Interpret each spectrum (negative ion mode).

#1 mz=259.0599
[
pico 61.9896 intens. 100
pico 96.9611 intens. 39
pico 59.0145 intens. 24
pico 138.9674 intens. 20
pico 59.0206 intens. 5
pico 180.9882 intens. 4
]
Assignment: Fragments with one fitting formula: 59.0145 C2H3O2-. Tentative formulas, best first: C6H15N2O7S-, score 0.09. The spectrum may be mixed. It comes off at 229 s. CE 30.

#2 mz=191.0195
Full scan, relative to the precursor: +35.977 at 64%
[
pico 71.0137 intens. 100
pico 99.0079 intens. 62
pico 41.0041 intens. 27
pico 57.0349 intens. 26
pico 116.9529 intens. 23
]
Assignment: Likely formula C6H8O7 ([M-H]-, ion C6H7O7-). Confidence 0.76. It comes off at 244 s. CE 30.
Annotated peaks: 41.0041 C2HO- loss of C4H6O6 | 57.0349 C3H5O- loss of C3H2O6 | 71.0137 C3H3O2- loss of C3H4O5 | 99.0079 C4H3O3- loss of C2H4O4
Possible structures for C6H8O7 [M-H]- (probability): 4,5-dehydro-glucuronic acid, O=C(O)C1=C(O)C(O)C(O)C(O)O1 (0.28) | O=C(O)C(=O)C(=O)C(O)C(O)CO (0.13) | O=C(O)C1(O)OC(CO)C(O)C1=O (0.12) | other (0.47)

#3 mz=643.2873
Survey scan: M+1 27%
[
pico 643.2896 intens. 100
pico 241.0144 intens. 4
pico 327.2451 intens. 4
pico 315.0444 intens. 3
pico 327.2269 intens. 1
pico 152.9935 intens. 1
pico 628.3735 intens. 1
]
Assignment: Likely the lipid LPI 22:6 (C31H49O12P, [M-H]-). Confidence 0.81. It comes off at 231 s. CE 30.

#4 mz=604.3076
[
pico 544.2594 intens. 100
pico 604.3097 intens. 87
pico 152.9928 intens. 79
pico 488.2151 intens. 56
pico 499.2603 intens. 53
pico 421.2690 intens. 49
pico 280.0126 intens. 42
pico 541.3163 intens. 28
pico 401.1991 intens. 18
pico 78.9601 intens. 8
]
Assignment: Tentative formulas, best first: C25H51NO13P-, score 0.13. It comes off at 234 s. CE 30.

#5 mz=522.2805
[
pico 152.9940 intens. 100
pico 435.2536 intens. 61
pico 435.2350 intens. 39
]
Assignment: Likely the lipid LPS 18:1 (C24H46NO9P, [M-H]-). Confidence 0.72. It comes off at 225 s. CE 30.
Annotated peaks: 152.9940 C3H6O5P-

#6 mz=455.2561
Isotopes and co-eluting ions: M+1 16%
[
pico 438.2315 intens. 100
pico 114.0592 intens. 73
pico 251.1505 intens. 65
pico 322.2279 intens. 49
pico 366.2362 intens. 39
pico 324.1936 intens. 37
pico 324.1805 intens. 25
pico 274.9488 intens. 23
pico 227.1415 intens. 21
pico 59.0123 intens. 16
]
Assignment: Losses from the precursor: NH3 to 438.2315. Fragments with one fitting formula: 59.0123 C2H3O2-. It comes off at 246 s. CE 30.

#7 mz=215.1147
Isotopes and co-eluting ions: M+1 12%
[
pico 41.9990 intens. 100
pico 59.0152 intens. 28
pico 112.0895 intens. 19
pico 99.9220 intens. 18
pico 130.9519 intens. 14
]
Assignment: Tentative formulas, best first: C8H15N4O3-, score 0.64. The first would be C8H16N4O3 as [M-H]-. Assuming C8H15N4O3-: main product ions: 59.0152 C2H3O2-, 41.9990 CNO-. It comes off at 240 s. CE 30.

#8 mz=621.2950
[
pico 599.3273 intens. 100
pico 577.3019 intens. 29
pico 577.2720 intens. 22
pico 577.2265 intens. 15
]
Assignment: Tentative composition C27H51NaO12P-. This ion alone may not settle the call. It comes off at 232 s. CE 30.

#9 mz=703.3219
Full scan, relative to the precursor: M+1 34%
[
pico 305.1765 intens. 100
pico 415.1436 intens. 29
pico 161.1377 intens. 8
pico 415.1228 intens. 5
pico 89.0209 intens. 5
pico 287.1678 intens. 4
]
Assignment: Tentative formulas, best first: C41H46F3N2O3S-, score 0.16. It comes off at 226 s. CE 30.

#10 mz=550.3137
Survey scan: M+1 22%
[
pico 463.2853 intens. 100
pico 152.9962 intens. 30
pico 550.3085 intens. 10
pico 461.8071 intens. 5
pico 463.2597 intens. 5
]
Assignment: Ion formula C26H49NO9P-; adduct and structure open. It comes off at 227 s. CE 30.

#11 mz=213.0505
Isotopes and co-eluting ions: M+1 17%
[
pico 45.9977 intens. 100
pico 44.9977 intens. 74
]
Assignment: Tentative composition C8H9N2O5-. This ion alone may not settle the call. Much of the strong signal is not assigned to this ion. It comes off at 228 s. CE 30.

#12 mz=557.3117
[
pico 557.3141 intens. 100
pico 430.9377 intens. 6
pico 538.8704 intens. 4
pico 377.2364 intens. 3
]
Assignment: Tentative composition C32H45O8-. It comes off at 241 s. CE 30.

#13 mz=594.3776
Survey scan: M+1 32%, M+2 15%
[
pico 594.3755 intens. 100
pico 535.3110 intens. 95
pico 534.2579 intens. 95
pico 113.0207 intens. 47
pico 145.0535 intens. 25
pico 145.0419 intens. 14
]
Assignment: Tentative composition C29H57NO9P-. A better scan would help confirm this. Much of the strong signal is not assigned to this ion. It comes off at 241 s. CE 30.

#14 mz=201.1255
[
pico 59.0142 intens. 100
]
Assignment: Tentative composition C9H17N2O3-. A better scan would help confirm this. Confidence 0.84. The spectrum may be mixed. It comes off at 247 s. CE 30.
Annotated peaks: 59.0142 C2H3O2- loss of C7H14N2O

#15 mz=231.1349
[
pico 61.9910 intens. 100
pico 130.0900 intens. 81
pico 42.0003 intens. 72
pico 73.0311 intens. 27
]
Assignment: Tentative composition C10H19N2O4-. A better scan would help confirm this. Much of the strong signal is not assigned to this ion. The spectrum may be mixed. It comes off at 233 s. CE 30.

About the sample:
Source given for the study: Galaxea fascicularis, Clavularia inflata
Mass spectrometer: ABI Sciex 6600 TripleTOF
Method: HILIC, negative mode
Treatment: control (27 °C)
Time: 72 h
Material: whole coral holobiont
Sample: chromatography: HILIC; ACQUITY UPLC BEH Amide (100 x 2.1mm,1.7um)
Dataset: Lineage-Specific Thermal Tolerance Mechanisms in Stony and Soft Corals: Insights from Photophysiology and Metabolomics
